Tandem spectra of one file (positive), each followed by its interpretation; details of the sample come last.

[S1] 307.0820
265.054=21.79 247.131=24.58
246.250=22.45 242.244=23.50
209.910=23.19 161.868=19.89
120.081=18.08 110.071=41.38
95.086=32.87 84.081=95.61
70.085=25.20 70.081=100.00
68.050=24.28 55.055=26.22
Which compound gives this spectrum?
Small ions: 120.081 C8H10N+, 95.086 C7H11+, 84.081 C5H10N+, 68.050 C4H6N+, 55.055 C4H7+. Often a marker: 120.081 (phenylalanine immonium), 84.081 (lysine or pipecolate immonium); isomers are possible. Elutes at 205 s.

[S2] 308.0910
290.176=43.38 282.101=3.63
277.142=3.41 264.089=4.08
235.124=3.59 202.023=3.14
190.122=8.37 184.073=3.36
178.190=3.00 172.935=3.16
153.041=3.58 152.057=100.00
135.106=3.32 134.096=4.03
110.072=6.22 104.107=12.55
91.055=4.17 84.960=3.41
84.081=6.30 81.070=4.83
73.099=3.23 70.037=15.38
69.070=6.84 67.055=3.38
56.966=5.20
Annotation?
Tentative composition C17H11N5Na+. This scan alone may not settle the call. Much of the strong signal is not assigned to this ion. Elutes at 205 s.

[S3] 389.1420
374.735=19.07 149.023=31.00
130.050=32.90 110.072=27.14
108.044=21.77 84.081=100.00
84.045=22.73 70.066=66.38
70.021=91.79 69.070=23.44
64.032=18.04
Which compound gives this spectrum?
Small ions: 84.081 C5H10N+, 84.045 C4H6NO+, 70.066 C4H8N+, 69.070 C5H9+. Often a marker: 84.081 (lysine or pipecolate immonium), 84.045 (glutamate or glutamine fragment), 70.066 (proline immonium); isomers are possible. Elutes at 204 s.

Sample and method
Source: Papio
Mass spectrometer: Q Exactive
Preparation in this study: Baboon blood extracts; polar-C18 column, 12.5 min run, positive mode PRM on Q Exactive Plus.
Material: blood
Method: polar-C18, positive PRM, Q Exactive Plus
Project: Massive UTEP BB Pos PRM 04192019
Accession: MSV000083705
